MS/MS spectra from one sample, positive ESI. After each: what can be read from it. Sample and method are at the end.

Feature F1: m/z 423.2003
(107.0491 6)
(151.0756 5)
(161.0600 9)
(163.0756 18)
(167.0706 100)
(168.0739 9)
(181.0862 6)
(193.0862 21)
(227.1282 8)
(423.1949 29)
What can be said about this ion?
Tentatively 5,5'-Dimethoxysecoisolariciresinol, COc1cc(CC(CO)C(CO)Cc2cc(OC)c(O)c(OC)c2)cc(OC)c1O (C22H30O8, [M+H]+). Confidence 0.55. It comes off at 2.2 min.
Assigned peaks: 227.1282 C12H19O4+; 193.0862 C11H13O3+; 181.0862 C10H13O3+; 167.0706 C9H11O3+; 163.0756 C10H11O2+; 161.0600 C10H9O2+; 151.0756 C9H11O2+; 107.0491 C7H7O+
Structure candidates for C22H30O8 [M+H]+, most likely first: 0.55 5,5'-Dimethoxysecoisolariciresinol, COc1cc(CC(CO)C(CO)Cc2cc(OC)c(O)c(OC)c2)cc(OC)c1O; 0.04 COc1cc(CC(O)C(O)CC(O)CCc2cc(OC)c(O)c(OC)c2)ccc1O; 0.41 other

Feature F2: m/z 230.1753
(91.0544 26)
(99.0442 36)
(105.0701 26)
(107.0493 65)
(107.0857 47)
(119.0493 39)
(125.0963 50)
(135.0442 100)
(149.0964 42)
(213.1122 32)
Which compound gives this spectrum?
Ion formula C12H24NO3+; adduct and structure open. Confidence 1.00. It comes off at 2.0 min.
Assigned peaks: 149.0964 C10H13O+ (loss of C2H11NO2); 125.0963 C8H13O+; 119.0493 C8H7O+; 107.0857 C8H11+; 107.0493 C7H7O+; 105.0701 C8H9+; 99.0442 C5H7O2+; 91.0544 C7H7+

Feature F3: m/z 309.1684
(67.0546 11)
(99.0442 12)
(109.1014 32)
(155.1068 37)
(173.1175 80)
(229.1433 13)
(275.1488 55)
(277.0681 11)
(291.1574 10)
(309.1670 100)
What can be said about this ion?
Ion formula probably C15H26NaO5+. Confidence 0.63. It comes off at 2.0 min.
Assigned peaks: 309.1670 C15H26NaO5+ precursor; 291.1574 C15H24NaO4+ (loss of H2O); 229.1433 C12H21O4+ (loss of C3H5NaO); 173.1175 C9H17O3+; 155.1068 C9H15O2+; 109.1014 C8H13+; 99.0442 C5H7O2+; 67.0546 C5H7+

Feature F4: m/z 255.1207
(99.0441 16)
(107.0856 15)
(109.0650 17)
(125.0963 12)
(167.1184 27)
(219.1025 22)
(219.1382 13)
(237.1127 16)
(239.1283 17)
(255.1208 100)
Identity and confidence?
C11H20NaO5+; most likely C11H20O5 as [M+Na]+. No structure assigned. Another ion of the same compound would help confirm this. Confidence 0.91. It comes off at 2.2 min.
Assigned peaks: 255.1208 C11H20NaO5+ precursor; 125.0963 C8H13O+; 109.0650 C7H9O+; 107.0856 C8H11+; 99.0441 C5H7O2+

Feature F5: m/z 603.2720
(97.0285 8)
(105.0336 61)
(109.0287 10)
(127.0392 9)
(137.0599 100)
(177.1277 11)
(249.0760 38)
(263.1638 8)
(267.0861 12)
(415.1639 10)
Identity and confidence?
Small ions: 127.0392 C6H7O3+, 109.0287 C6H5O2+. No confident formula. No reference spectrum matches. It comes off at 2.3 min.

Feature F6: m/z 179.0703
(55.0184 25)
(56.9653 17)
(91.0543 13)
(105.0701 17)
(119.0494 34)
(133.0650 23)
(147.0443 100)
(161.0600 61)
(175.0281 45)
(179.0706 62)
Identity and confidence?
Likely Coniferyl aldehyde, COc1cc(C=CC=O)ccc1O or a close isomer (C10H10O3, [M+H]+). Confidence 0.75. It comes off at 2.3 min.
Assigned peaks: 179.0706 C10H11O3+ precursor; 161.0600 C10H9O2+ (loss of H2O); 147.0443 C9H7O2+ (loss of CH4O); 133.0650 C9H9O+ (loss of CH2O2); 119.0494 C8H7O+ (loss of C2H4O2); 105.0701 C8H9+ (loss of C2H2O3); 91.0543 C7H7+ (loss of C3H4O3); 55.0184 C3H3O+
Structure candidates for C10H10O3 [M+H]+, most likely first: 0.47 Coniferyl aldehyde, COc1cc(C=CC=O)ccc1O; 0.07 3-(3-hydroxy-4-methoxyphenyl)prop-2-enal, COc1ccc(C=CC=O)cc1O; 0.04 3-(2-hydroxy-3-methoxyphenyl)prop-2-enal, COc1cccc(C=CC=O)c1O; 0.42 other

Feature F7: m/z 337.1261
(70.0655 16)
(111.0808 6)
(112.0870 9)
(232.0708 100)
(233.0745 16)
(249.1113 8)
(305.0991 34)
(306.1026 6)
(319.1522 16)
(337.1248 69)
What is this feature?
Losses from the precursor: CH4O to 305.0991. Small ions: 112.0870 C5H10N3+, 111.0808 C7H11O+, 70.0655 C4H8N+. No confident formula. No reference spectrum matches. It comes off at 2.0 min.

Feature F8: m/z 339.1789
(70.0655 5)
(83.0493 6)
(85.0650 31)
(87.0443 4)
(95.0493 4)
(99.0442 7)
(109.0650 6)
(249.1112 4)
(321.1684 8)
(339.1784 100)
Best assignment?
Losses from the precursor: H2O to 321.1684. Small ions: 109.0650 C7H9O+, 99.0442 C5H7O2+, 95.0493 C6H7O+, 87.0443 C4H7O2+, 85.0650 C5H9O+, 83.0493 C5H7O+, 70.0655 C4H8N+. No confident formula. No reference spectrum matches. It comes off at 2.0 min.

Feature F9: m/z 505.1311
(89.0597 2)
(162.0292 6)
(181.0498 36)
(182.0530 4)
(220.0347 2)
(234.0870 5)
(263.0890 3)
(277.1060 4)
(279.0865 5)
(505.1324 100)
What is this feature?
Tentatively 4-Hydroxy-2-methoxyphenol 1-O-(6-O-syringoyl)glucoside, COc1cc(O)ccc1OC1OC(COC(=O)c2cc(OC)c(O)c(OC)c2)C(O)C(O)C1O or a related isomer (C22H26O12, [M+Na]+). Confidence 0.51. It comes off at 2.1 min.
Assigned peaks: 505.1324 C22H26NaO12+ precursor; 279.0865 C14H15O6+; 263.0890 C12H16NaO5+; 234.0870 C11H15NaO4+•; 181.0498 C9H9O4+; 162.0292 C7H7NaO3+•; 89.0597 C4H9O2+
Structure candidates for C22H26O12 [M+Na]+, most likely first: 0.10 4-Hydroxy-2-methoxyphenol 1-O-(6-O-syringoyl)glucoside, COc1cc(O)ccc1OC1OC(COC(=O)c2cc(OC)c(O)c(OC)c2)C(O)C(O)C1O; 0.08 COc1cc(OC2OC(COC(=O)c3cc(OC)c(O)c(OC)c3)C(O)C(O)C2O)ccc1O; 0.82 other

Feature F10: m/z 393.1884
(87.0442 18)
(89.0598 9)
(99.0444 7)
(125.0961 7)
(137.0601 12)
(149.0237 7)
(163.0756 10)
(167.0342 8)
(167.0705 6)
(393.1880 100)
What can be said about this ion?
Ion formula probably C19H30NaO7+. Another ion of the same compound would help confirm this. Confidence 0.70. It comes off at 2.2 min.
Assigned peaks: 393.1880 C19H30NaO7+ precursor; 167.0705 C9H11O3+; 167.0342 C8H7O4+; 163.0756 C10H11O2+; 149.0237 C8H5O3+; 137.0601 C8H9O2+; 125.0961 C8H13O+; 99.0444 C5H7O2+; 89.0598 C4H9O2+; 87.0442 C4H7O2+

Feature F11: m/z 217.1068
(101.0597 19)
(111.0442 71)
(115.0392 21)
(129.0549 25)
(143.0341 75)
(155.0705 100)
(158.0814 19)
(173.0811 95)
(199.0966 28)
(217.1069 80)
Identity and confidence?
Ion formula probably C10H17O5+. Confidence 0.69. It comes off at 2.0 min.
Assigned peaks: 217.1069 C10H17O5+ precursor; 199.0966 C10H15O4+ (loss of H2O); 173.0811 C8H13O4+ (loss of C2H4O); 155.0705 C8H11O3+ (loss of C2H6O2); 143.0341 C6H7O4+ (loss of C4H10O); 129.0549 C6H9O3+ (loss of C4H8O2); 115.0392 C5H7O3+; 111.0442 C6H7O2+; 101.0597 C5H9O2+

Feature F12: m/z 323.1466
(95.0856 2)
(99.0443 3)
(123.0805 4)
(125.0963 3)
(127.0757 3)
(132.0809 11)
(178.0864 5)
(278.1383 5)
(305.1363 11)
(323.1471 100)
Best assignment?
Ion formula probably C15H24NaO6+. Confidence 0.64. It comes off at 2.0 min.
Assigned peaks: 323.1471 C15H24NaO6+ precursor; 305.1363 C15H22NaO5+ (loss of H2O); 127.0757 C7H11O2+; 125.0963 C8H13O+; 123.0805 C8H11O+; 99.0443 C5H7O2+; 95.0856 C7H11+

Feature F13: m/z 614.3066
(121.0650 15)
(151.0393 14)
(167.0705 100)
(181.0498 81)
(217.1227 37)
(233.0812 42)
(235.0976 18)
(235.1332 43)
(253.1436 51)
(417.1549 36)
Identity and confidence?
Tentatively CC(CC=CCC(C)C(CC(=O)O)OC1OC(COC2OC(C)C(O)C(O)C2O)C(O)C(O)C1O)C(O)CC(=O)O or a related isomer (C26H44O15, [M+NH4]+). Confidence 0.51. It comes off at 2.0 min.
Assigned peaks: 253.1436 C14H21O4+; 235.1332 C14H19O3+; 235.0976 C13H15O4+; 233.0812 C13H13O4+; 217.1227 C14H17O2+; 181.0498 C9H9O4+; 167.0705 C9H11O3+; 151.0393 C8H7O3+; 121.0650 C8H9O+
Structure candidates for C26H44O15 [M+NH4]+, most likely first: 0.12 CC(CC=CCC(C)C(CC(=O)O)OC1OC(COC2OC(C)C(O)C(O)C2O)C(O)C(O)C1O)C(O)CC(=O)O; 0.88 other

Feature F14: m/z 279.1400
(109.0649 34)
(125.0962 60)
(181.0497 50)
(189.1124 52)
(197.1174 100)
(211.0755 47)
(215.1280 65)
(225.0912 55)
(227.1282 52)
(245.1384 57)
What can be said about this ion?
Ion formula probably C19H19O2+. Confidence 0.77. It comes off at 2.1 min.
Assigned peaks: 225.0912 C15H13O2+ (loss of C4H6); 211.0755 C14H11O2+ (loss of C5H8); 125.0962 C8H13O+; 109.0649 C7H9O+

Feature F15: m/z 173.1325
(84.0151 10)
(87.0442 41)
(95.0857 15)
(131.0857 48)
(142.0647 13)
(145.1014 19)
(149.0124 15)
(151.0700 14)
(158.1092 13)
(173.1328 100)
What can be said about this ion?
Ion formula C13H17+; adduct and structure open. It comes off at 2.2 min.

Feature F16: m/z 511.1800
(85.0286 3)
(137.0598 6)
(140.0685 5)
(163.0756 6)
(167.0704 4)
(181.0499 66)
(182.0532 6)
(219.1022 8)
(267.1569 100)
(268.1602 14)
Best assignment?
Ion formula probably C24H31O12+. It comes off at 2.1 min.

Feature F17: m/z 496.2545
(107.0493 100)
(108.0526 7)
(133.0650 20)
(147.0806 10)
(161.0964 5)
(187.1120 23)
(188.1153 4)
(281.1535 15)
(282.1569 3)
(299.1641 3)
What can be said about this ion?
Tentatively OCC1OC(OC(CCc2ccc(O)cc2)CC(O)CCc2ccc(O)cc2)C(O)C(O)C1O or a related isomer (C25H34O9, [M+NH4]+). Confidence 0.52. It comes off at 2.3 min.
Assigned peaks: 187.1120 C13H15O+; 161.0964 C11H13O+; 147.0806 C10H11O+; 133.0650 C9H9O+; 107.0493 C7H7O+
Structure candidates for C25H34O9 [M+NH4]+, most likely first: 0.52 OCC1OC(OC(CCc2ccc(O)cc2)CC(O)CCc2ccc(O)cc2)C(O)C(O)C1O; 0.06 OCC1OC(OC(CCc2ccc(O)cc2)C(O)CCCc2ccc(O)cc2)C(O)C(O)C1O; 0.42 other

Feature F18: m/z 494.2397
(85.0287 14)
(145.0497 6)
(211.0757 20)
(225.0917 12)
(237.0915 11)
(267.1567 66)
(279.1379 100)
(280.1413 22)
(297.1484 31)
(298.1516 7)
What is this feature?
C25H36NO9+; most likely C25H32O9 as [M+NH4]+. No structure assigned. It comes off at 2.0 min.

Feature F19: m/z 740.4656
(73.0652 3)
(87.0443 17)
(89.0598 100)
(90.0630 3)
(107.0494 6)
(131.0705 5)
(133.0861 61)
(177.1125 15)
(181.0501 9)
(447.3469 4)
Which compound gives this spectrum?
[M+NH4]+ of C32H66O17, probably HO-PEG16-OH, OCCOCCOCCOCCOCCOCCOCCOCCOCCOCCOCCOCCOCCOCCOCCOCCO. Confidence 0.83. It comes off at 2.2 min.
Assigned peaks: 181.0501 C9H9O4+; 177.1125 C8H17O4+ (*CCOCCOCCOCCO); 133.0861 C6H13O3+ (*CCOCCOCCO); 131.0705 C6H11O3+; 107.0494 C7H7O+; 89.0598 C4H9O2+ (*CCOCCO); 87.0443 C4H7O2+
Structure candidates for C32H66O17 [M+NH4]+, most likely first: 0.83 HO-PEG16-OH, OCCOCCOCCOCCOCCOCCOCCOCCOCCOCCOCCOCCOCCOCCOCCOCCO; 0.17 other

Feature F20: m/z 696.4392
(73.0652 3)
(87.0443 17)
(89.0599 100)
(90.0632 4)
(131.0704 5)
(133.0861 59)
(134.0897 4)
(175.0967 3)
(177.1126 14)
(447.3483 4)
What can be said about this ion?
[M+NH4]+ of C30H62O16, probably HO-PEG15-OH, OCCOCCOCCOCCOCCOCCOCCOCCOCCOCCOCCOCCOCCOCCOCCO. Confidence 0.89. It comes off at 2.2 min.
Assigned peaks: 177.1126 C8H17O4+ (*CCOCCOCCOCCO); 133.0861 C6H13O3+ (*CCOCCOCCO); 131.0704 C6H11O3+; 89.0599 C4H9O2+ (*CCOCCO); 87.0443 C4H7O2+
Structure candidates for C30H62O16 [M+NH4]+, most likely first: 0.89 HO-PEG15-OH, OCCOCCOCCOCCOCCOCCOCCOCCOCCOCCOCCOCCOCCOCCOCCO; 0.11 other

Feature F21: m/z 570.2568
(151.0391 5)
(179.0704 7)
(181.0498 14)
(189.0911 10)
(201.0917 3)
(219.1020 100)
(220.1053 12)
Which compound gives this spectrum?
Tentatively 5'-Methoxyisolariciresinol 3alpha-O-beta-glucopyranoside, COc1cc2c(cc1O)C(c1cc(OC)c(O)c(OC)c1)C(COC1OC(CO)C(O)C(O)C1O)C(CO)C2 or a related isomer (C27H36O12, [M+NH4]+). Confidence 0.53. It comes off at 2.0 min.
Assigned peaks: 219.1020 C13H15O3+; 189.0911 C12H13O2+; 181.0498 C9H9O4+; 179.0704 C10H11O3+; 151.0391 C8H7O3+
Structure candidates for C27H36O12 [M+NH4]+, most likely first: 0.17 5'-Methoxyisolariciresinol 3alpha-O-beta-glucopyranoside, COc1cc2c(cc1O)C(c1cc(OC)c(O)c(OC)c1)C(COC1OC(CO)C(O)C(O)C1O)C(CO)C2; 0.13 Lyoniside, COc1cc(C2c3c(cc(OC)c(O)c3OC)CC(CO)C2COC2OCC(O)C(O)C2O)cc(OC)c1O; 0.70 other

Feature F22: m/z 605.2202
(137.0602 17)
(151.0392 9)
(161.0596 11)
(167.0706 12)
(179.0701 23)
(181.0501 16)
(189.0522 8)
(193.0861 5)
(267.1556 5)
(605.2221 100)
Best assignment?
Tentatively Lyoniresinol 9'-glucoside, COc1cc(C2c3c(cc(OC)c(O)c3OC)CC(CO)C2COC2OC(CO)C(O)C(O)C2O)cc(OC)c1O or a related isomer (C28H38O13, [M+Na]+). Confidence 0.53. It comes off at 2.0 min.
Assigned peaks: 605.2221 C28H38NaO13+ precursor; 267.1556 C13H24NaO4+; 193.0861 C11H13O3+; 189.0522 C9H10NaO3+; 181.0501 C9H9O4+; 179.0701 C10H11O3+; 167.0706 C9H11O3+; 161.0596 C10H9O2+; 151.0392 C8H7O3+; 137.0602 C8H9O2+
Structure candidates for C28H38O13 [M+Na]+, most likely first: 0.35 Lyoniresinol 9'-glucoside, COc1cc(C2c3c(cc(OC)c(O)c3OC)CC(CO)C2COC2OC(CO)C(O)C(O)C2O)cc(OC)c1O; 0.05 Lyoniresinol 9-glucoside, COc1cc(C2c3c(cc(OC)c(O)c3OC)CC(COC3OC(CO)C(O)C(O)C3O)C2CO)cc(OC)c1O; 0.60 other

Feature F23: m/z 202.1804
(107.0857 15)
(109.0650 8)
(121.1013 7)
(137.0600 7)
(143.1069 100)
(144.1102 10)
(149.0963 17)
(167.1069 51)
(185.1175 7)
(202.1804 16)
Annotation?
[M]+ of C11H24NO2, probably Hexanoylcholine, CCCCCC(=O)OCC[N+](C)(C)C. Likely class: Organonitrogen compounds. Confidence 0.71. It comes off at 2.0 min.
Assigned peaks: 202.1804 C11H24NO2+ precursor; 143.1069 C8H15O2+ (*CCOC(=O)CCCCC); 121.1013 C9H13+ (loss of C2H11NO2); 109.0650 C7H9O+ (loss of C4H15NO); 107.0857 C8H11+ (loss of C3H13NO2)
Structure candidates for C11H24NO2 [M]+, most likely first: 0.71 Hexanoylcholine, CCCCCC(=O)OCC[N+](C)(C)C; 0.29 other

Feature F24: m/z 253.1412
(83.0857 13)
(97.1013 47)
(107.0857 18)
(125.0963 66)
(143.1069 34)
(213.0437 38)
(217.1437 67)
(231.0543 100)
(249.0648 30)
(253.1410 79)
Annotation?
Ion formula probably C12H22NaO4+. The call may need more than this one scan. Confidence 0.57. It comes off at 2.0 min.
Assigned peaks: 253.1410 C12H22NaO4+ precursor; 217.1437 C11H21O4+ (loss of CHNa); 143.1069 C8H15O2+; 125.0963 C8H13O+; 107.0857 C8H11+; 97.1013 C7H13+; 83.0857 C6H11+

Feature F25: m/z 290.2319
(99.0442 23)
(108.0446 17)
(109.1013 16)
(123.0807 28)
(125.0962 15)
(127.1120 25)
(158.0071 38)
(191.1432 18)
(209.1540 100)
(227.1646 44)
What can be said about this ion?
C15H32NO4+; most likely C15H28O4 as [M+NH4]+. No structure assigned. Confidence 0.80. It comes off at 2.0 min.
Assigned peaks: 227.1646 C13H23O3+ (loss of C2H9NO); 209.1540 C13H21O2+ (loss of C2H11NO2); 191.1432 C13H19O+ (loss of C2H13NO3); 127.1120 C8H15O+; 125.0962 C8H13O+; 123.0807 C8H11O+; 109.1013 C8H13+; 99.0442 C5H7O2+

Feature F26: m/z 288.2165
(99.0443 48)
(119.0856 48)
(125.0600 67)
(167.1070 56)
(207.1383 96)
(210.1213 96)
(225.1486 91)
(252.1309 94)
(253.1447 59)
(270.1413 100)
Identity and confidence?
Ion formula probably C15H30NO4+. This scan alone may not settle the call. Confidence 0.67. It comes off at 2.3 min.
Assigned peaks: 225.1486 C13H21O3+ (loss of C2H9NO); 207.1383 C13H19O2+ (loss of C2H11NO2); 125.0600 C7H9O2+; 119.0856 C9H11+; 99.0443 C5H7O2+

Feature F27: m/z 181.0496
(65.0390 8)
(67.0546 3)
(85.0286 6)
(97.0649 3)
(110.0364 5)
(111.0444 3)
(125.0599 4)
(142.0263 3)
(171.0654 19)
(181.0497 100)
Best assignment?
Ion formula C9H9O4+; adduct and structure open. Possibly formed in the source. Confidence 1.00. It comes off at 2.1 min.
Assigned peaks: 181.0497 C9H9O4+ precursor; 142.0263 C6H6O4+•; 125.0599 C7H9O2+ (loss of C2O2); 111.0444 C6H7O2+ (loss of C3H2O2); 110.0364 C6H6O2+•; 97.0649 C6H9O+ (loss of C3O3); 85.0286 C4H5O2+ (loss of C5H4O2); 67.0546 C5H7+; 65.0390 C5H5+

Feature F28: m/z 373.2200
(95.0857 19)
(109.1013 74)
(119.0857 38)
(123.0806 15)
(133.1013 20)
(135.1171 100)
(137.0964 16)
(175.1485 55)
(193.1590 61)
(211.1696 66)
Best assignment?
C19H33O7+; most likely C19H32O7 as [M+H]+. No structure assigned. Confidence 0.98. It comes off at 2.2 min.
Assigned peaks: 211.1696 C13H23O2+; 193.1590 C13H21O+; 175.1485 C13H19+; 137.0964 C9H13O+; 135.1171 C10H15+; 133.1013 C10H13+; 123.0806 C8H11O+; 119.0857 C9H11+; 109.1013 C8H13+; 95.0857 C7H11+
Structure candidates for C19H32O7 [M+H]+, most likely first: 0.12 CC1=CC(=O)CC(C)(C)C1CCC(C)OC1OC(CO)C(O)C(O)C1O; 0.88 other

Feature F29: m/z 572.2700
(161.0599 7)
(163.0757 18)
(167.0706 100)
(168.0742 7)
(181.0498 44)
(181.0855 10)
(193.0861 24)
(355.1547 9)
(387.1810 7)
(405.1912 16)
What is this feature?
Tentatively Ssioriside, COc1cc(CC(CO)C(COC2OCC(O)C(O)C2O)Cc2cc(OC)c(O)c(OC)c2)cc(OC)c1O or a related isomer (C27H38O12, [M+NH4]+). Likely class: Lignan glycosides. Confidence 0.66. It comes off at 2.2 min.
Assigned peaks: 405.1912 C22H29O7+; 193.0861 C11H13O3+; 181.0855 C10H13O3+; 181.0498 C9H9O4+; 167.0706 C9H11O3+; 163.0757 C10H11O2+; 161.0599 C10H9O2+
Structure candidates for C27H38O12 [M+NH4]+, most likely first: 0.66 Ssioriside, COc1cc(CC(CO)C(COC2OCC(O)C(O)C2O)Cc2cc(OC)c(O)c(OC)c2)cc(OC)c1O; 0.34 other

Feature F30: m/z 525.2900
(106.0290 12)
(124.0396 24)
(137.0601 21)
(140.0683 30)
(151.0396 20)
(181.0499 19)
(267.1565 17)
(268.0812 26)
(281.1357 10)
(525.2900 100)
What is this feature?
Ion formula probably C24H45O12+. This scan alone may not settle the call. It comes off at 2.0 min.

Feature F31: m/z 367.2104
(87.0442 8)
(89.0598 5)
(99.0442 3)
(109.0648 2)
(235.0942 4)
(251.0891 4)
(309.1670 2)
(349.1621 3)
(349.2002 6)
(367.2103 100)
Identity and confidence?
C20H31O6+; most likely C20H30O6 as [M+H]+. No structure assigned. This scan alone may not settle the call. Confidence 0.75. It comes off at 2.1 min.
Assigned peaks: 367.2103 C20H31O6+ precursor; 349.2002 C20H29O5+ (loss of H2O); 109.0648 C7H9O+; 99.0442 C5H7O2+; 89.0598 C4H9O2+; 87.0442 C4H7O2+

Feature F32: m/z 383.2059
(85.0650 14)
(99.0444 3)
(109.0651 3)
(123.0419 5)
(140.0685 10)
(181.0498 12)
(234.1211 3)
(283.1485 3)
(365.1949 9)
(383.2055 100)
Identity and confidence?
Ion formula probably C18H32NaO7+. This scan alone may not settle the call. Confidence 0.71. It comes off at 2.1 min.
Assigned peaks: 383.2055 C18H32NaO7+ precursor; 365.1949 C18H30NaO6+ (loss of H2O); 181.0498 C9H9O4+; 123.0419 C5H8NaO2+; 109.0651 C7H9O+; 99.0444 C5H7O2+; 85.0650 C5H9O+

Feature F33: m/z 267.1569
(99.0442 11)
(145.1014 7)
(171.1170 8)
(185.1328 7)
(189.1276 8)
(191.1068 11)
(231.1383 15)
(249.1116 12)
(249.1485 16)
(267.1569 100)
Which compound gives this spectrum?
Ion formula probably C13H24NaO4+. This scan alone may not settle the call. Confidence 0.81. It comes off at 2.0 min.
Assigned peaks: 267.1569 C13H24NaO4+ precursor; 189.1276 C13H17O+ (loss of H7NaO3); 171.1170 C13H15+ (loss of H9NaO4); 145.1014 C11H13+; 99.0442 C5H7O2+

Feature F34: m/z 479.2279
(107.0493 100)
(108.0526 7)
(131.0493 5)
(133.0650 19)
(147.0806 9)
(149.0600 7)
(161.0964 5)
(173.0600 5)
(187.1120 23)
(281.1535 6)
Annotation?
Tentatively OCC1OC(OC(CCc2ccc(O)cc2)CC(O)CCc2ccc(O)cc2)C(O)C(O)C1O or a related isomer (C25H34O9, [M+H]+). Confidence 0.60. It comes off at 2.3 min.
Assigned peaks: 281.1535 C19H21O2+; 187.1120 C13H15O+; 173.0600 C11H9O2+; 161.0964 C11H13O+; 149.0600 C9H9O2+; 147.0806 C10H11O+; 133.0650 C9H9O+; 131.0493 C9H7O+; 107.0493 C7H7O+
Structure candidates for C25H34O9 [M+H]+, most likely first: 0.60 OCC1OC(OC(CCc2ccc(O)cc2)CC(O)CCc2ccc(O)cc2)C(O)C(O)C1O; 0.05 OCC1OC(OC(CCCCc2ccc(O)c(O)c2)CCc2ccc(O)cc2)C(O)C(O)C1O; 0.35 other

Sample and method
Organism: Homo sapiens
Mass spectrometer: Q Exactive
Material: arm skin swab
Extract: ethanol-water (9:1)
Method: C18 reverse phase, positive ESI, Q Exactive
Time: day 0
